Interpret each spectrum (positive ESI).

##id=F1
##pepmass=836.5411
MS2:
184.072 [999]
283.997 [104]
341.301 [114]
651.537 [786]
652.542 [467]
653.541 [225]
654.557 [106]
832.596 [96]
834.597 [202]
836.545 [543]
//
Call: C46H79NO10P+; most likely C46H78NO10P as [M+H]+. No structure assigned. tR 503 s.

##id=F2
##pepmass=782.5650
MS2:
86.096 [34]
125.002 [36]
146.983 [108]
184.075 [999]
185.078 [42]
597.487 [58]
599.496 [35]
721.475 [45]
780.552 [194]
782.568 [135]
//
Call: Tentative composition C44H81NO8P+. tR 533 s.

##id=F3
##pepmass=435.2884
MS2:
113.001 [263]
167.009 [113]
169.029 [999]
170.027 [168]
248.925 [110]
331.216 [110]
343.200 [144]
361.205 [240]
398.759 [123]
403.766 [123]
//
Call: Tentative composition C22H44O6P+. This ion alone may not settle the call. tR 398 s.

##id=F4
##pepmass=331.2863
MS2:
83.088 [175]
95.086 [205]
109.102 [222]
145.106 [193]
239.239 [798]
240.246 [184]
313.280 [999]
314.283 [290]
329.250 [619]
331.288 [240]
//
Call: Ion formula C19H39O4+; adduct and structure open. tR 383 s.

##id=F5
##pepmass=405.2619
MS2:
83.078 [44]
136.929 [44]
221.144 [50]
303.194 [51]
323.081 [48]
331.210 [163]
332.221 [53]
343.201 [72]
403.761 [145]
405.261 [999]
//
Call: Tentative composition C24H37O5+. A better scan would help confirm this. tR 357 s.

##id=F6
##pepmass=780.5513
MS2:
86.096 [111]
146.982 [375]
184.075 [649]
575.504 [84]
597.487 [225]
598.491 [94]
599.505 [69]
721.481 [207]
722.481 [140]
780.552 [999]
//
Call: Tentative composition C42H80NNaO8P+. tR 516 s.
Peak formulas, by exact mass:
  780.552 C42H80NNaO8P+ (precursor)
  722.481 C38H70NNaO8P+ (C4H10 lost)
  721.481 C39H71NaO8P+ (C3H9N lost)
  146.982 C2H5NaO4P+
  86.096 C5H12N+

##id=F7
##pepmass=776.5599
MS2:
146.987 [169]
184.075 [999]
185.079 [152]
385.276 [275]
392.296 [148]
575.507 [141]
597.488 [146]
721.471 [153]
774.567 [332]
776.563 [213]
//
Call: C45H79NO7P+; most likely C45H80NO8P as [M+H-H2O]+. No structure assigned. tR 506 s.
Peak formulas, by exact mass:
  776.563 C45H79NO7P+ (precursor)
  575.507 C37H67O4+
  146.987 C4H4O4P+

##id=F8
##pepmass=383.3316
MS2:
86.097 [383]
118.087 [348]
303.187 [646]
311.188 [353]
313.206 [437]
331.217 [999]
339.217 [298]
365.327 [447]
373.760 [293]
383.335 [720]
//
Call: By mass alone: 118.087 C5H12NO2+, 86.097 C5H12N+. tR 427 s.

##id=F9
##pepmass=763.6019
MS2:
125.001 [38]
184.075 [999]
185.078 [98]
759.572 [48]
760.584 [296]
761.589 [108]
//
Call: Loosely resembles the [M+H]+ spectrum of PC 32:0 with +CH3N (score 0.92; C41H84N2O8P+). tR 523 s.

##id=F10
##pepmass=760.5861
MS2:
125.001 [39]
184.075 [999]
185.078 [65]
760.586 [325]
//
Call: C42H83NO8P+; most likely C42H82NO8P as [M+H]+. No structure assigned. A better scan would help confirm this. tR 387 s.

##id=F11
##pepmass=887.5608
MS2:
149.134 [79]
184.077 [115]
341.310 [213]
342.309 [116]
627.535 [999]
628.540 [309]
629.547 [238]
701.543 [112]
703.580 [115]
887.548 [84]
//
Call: Likely the lipid PI 38:4 (C47H83O13P, [M+H]+). tR 526 s.
Peak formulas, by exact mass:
  341.310 C21H41O3+
  149.134 C11H17+

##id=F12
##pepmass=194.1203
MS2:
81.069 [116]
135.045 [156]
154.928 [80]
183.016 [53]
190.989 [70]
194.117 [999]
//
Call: Tentative composition C11H16NO2+. A better scan would help confirm this. tR 426 s.
Peak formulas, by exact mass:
  194.117 C11H16NO2+ (precursor)
  135.045 C8H7O2+ (C3H9N lost)
  81.069 C6H9+

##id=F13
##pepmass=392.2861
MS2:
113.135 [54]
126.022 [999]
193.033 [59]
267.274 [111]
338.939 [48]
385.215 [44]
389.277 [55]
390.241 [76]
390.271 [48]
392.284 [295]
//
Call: Tentatively Tau-C18:0, CCCCCCCCCCCCCCCCCC(=O)NCCS(=O)(=O)O or a related isomer (C20H41NO4S, [M+H]+). tR 335 s.
Peak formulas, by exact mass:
  392.284 C20H42NO4S+ (precursor)
  126.022 C2H8NO3S+
  113.135 C8H17+
Ranked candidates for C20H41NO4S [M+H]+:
  Tau-C18:0, CCCCCCCCCCCCCCCCCC(=O)NCCS(=O)(=O)O (0.52)
  none of these (0.48)

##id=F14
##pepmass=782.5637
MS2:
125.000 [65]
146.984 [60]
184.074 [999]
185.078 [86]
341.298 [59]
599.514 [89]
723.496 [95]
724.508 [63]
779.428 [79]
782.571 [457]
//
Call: Tentative composition C42H82NNaO8P+. tR 333 s.
Peak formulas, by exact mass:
  782.571 C42H82NNaO8P+ (precursor)
  723.496 C39H73NaO8P+ (C3H9N lost)

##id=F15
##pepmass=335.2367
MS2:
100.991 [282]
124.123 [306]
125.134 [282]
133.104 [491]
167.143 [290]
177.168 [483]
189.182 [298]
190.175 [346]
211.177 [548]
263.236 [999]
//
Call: Losses from the precursor: C6H10O4 to 189.182. By mass alone: 125.134 C9H17+. tR 318 s.

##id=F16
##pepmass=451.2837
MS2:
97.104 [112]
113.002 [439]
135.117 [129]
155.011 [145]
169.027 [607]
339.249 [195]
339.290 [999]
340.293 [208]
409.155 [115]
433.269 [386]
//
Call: Tentative composition C22H44O7P+. tR 330 s.
Peak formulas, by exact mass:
  433.269 C22H42O6P+ (H2O lost)
  339.290 C21H39O3+
  155.011 C3H8O5P+
  135.117 C10H15+
  113.002 CH6O4P+
Ranked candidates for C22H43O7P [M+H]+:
  CCCCCCCCC=CCCCCCCCC(=O)OC(CO)COP(=O)(O)OC (0.38)
  CCCCCCCCC=CCCCCCCCC(=O)OCC(O)COP(=O)(O)OC (0.17)
  none of these (0.45)

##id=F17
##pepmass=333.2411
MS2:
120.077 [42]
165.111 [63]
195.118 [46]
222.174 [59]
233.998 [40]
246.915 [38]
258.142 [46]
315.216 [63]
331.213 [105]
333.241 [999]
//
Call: Tentative composition C19H34NaO3+. This ion alone may not settle the call. tR 422 s.

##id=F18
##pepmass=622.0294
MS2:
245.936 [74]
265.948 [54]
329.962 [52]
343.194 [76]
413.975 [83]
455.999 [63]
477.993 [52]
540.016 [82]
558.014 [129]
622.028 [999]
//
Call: Losses from the precursor: CH2O2 + H2O to 558.014. tR 357 s.

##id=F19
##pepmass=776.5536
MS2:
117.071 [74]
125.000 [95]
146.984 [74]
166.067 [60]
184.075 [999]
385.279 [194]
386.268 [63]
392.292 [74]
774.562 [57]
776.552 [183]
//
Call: Tentative composition C45H79NO7P+. A better scan would help confirm this. tR 468 s.
Peak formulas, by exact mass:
  392.292 C20H43NO4P+
  184.075 C5H15NO4P+
  166.067 C12H8N+
  146.984 C4H4O4P+
  125.000 C2H6O4P+
  117.071 C9H9+

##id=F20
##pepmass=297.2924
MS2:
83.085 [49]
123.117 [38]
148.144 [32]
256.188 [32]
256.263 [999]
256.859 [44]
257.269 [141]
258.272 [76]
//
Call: Tentative composition C18H37N2O+. tR 479 s.
Peak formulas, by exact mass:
  256.263 C16H34NO+ (C2H3N lost)
  83.085 C6H11+

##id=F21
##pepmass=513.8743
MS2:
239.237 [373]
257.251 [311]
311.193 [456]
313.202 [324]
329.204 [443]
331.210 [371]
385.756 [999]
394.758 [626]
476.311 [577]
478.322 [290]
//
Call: No annotation. tR 439 s.

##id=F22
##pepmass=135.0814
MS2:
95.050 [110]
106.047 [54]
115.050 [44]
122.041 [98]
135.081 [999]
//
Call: Tentative composition C9H11O+. tR 349 s.

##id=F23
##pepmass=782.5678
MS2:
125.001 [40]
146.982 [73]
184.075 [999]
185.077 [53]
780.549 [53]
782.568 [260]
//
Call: Tentative composition C44H81NO8P+. tR 493 s.
Peak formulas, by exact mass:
  782.568 C44H81NO8P+ (precursor)
  125.001 C2H6O4P+

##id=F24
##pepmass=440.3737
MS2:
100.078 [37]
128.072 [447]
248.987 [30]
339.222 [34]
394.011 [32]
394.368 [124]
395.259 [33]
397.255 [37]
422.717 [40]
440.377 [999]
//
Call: Tentative composition C26H50NO4+. tR 404 s.
Peak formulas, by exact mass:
  440.377 C26H50NO4+ (precursor)
  394.368 C25H48NO2+ (CH2O2 lost)
  128.072 C6H10NO2+
  100.078 C5H10NO+

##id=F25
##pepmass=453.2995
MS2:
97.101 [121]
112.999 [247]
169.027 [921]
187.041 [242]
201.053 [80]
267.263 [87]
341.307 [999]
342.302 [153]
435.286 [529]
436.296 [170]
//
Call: Likely CCCCCCCCCCCCCCCCCC(=O)OCC(O)COP(=O)(O)OC or a close isomer (C22H45O7P, [M+H]+). tR 397 s.
Peak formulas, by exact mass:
  435.286 C22H44O6P+ (H2O lost)
  341.307 C21H41O3+
  201.053 C5H14O6P+
  169.027 C4H10O5P+
  112.999 CH6O4P+
  97.101 C7H13+
Ranked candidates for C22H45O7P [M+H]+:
  CCCCCCCCCCCCCCCCCC(=O)OCC(O)COP(=O)(O)OC (0.72)
  none of these (0.28)

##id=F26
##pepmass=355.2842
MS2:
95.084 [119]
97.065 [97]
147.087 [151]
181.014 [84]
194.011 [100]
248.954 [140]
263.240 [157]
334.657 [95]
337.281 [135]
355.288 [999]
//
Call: Tentative composition C21H39O4+. tR 350 s.

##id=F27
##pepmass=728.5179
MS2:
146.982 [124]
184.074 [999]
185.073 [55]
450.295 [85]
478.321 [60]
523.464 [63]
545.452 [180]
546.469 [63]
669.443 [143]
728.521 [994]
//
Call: Tentatively the lipid PC 32:3 (C40H74NO8P, [M+H]+). tR 374 s.
Peak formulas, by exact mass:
  728.521 C40H75NO8P+ (precursor)
  184.074 C5H15NO4P+

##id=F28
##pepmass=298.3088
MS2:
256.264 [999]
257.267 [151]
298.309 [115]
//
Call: C19H40NO+; most likely C19H39NO as [M+H]+. No structure assigned. A better scan would help confirm this. tR 478 s.
Peak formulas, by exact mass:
  256.264 C16H34NO+ (C3H6 lost)
Ranked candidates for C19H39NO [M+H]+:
  Hexadecanoic acid propylamide, CCCCCCCCCCCCCCCC(=O)NCCC (0.12)
  Palmitoylisopropylamide, CCCCCCCCCCCCCCCC(=O)NC(C)C (0.07)
  none of these (0.81)

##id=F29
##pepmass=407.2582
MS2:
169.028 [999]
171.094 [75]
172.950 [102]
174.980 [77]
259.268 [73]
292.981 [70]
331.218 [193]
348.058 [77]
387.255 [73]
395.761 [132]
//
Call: Tentative composition C20H40O6P+. This ion alone may not settle the call. tR 310 s.

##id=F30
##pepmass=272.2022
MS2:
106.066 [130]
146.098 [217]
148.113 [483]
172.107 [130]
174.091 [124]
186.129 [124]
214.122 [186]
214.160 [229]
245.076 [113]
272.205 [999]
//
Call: Tentative composition C18H26NO+. tR 369 s.
Peak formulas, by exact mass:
  272.205 C18H26NO+ (precursor)
  214.160 C15H20N+ (C3H6O lost)
  214.122 C14H16NO+ (C4H10 lost)
  186.129 C13H16N+ (C5H10O lost)
  174.091 C11H12NO+ (C7H14 lost)
  148.113 C10H14N+
  146.098 C10H12N+
  106.066 C7H8N+

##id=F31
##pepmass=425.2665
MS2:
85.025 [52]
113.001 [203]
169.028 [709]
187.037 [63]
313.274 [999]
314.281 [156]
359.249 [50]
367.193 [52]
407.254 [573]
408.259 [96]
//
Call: Tentatively CCCCCCCCCCCCCCCC(=O)OCC(O)COP(=O)(O)OC or a related isomer (C20H41O7P, [M+H]+). Class: Glycerophospholipids. tR 309 s.
Peak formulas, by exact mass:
  407.254 C20H40O6P+ (H2O lost)
  367.193 C16H32O7P+ (C4H10 lost)
  313.274 C19H37O3+
  187.037 C4H12O6P+
  113.001 CH6O4P+
Ranked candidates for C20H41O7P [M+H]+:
  CCCCCCCCCCCCCCCC(=O)OCC(O)COP(=O)(O)OC (0.43)
  CCCCCCCCCCCCCCCC(=O)OC(CO)COP(=O)(O)OC (in silico) (0.04)
  none of these (0.53)

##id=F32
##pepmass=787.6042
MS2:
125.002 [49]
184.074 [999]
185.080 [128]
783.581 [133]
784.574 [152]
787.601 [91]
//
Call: Tentative composition C44H85NO8P+. The selected precursor is its M+1 isotope peak. tR 447 s.

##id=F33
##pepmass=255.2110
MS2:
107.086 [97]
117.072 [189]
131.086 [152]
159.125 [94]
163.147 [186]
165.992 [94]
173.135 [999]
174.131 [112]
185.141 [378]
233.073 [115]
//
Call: Ion formula C19H27+; adduct and structure open. A better scan would help confirm this. tR 304 s.
Peak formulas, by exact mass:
  173.135 C13H17+ (C6H10 lost)
  131.086 C10H11+
  117.072 C9H9+
  107.086 C8H11+
Ranked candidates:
  18-Norabieta-8,11,13-trien-4-ol, CC(C)c1ccc2c(c1)CCC1C(C)(O)CCCC21C as [M+H-H2O]+ (0.28)
  CC1=CCCC2(C)c3ccc(C(C)C)cc3CCC12 as [M+H]+ (in silico) (0.05)
  CC1=CCC2(C)c3ccc(C(C)C)cc3CCC2C1 as [M+H]+ (0.03)
  none of these (0.64)

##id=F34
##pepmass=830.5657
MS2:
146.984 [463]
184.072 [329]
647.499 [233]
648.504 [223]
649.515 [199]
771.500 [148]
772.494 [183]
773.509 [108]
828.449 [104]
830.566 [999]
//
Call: Tentatively the lipid PC O-38:6;O (C46H82NO8P, [M+Na]+). tR 450 s.
Peak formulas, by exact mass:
  830.566 C46H82NNaO8P+ (precursor)
  773.509 C43H75NaO8P+ (C3H7N lost)
  772.494 C42H72NNaO8P+ (C4H10 lost)
  771.500 C43H73NaO8P+ (C3H9N lost)

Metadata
Organism or sample type: Mus musculus
MS platform: maXis
Study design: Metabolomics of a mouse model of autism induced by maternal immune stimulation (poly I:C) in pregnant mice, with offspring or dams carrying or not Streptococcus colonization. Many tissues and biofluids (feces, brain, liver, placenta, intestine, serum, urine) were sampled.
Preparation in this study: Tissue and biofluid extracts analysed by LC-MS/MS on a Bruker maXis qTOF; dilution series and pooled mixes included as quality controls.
Sample metadata: material: fetal brain; treatment: poly I:C, no Streptococcus
Data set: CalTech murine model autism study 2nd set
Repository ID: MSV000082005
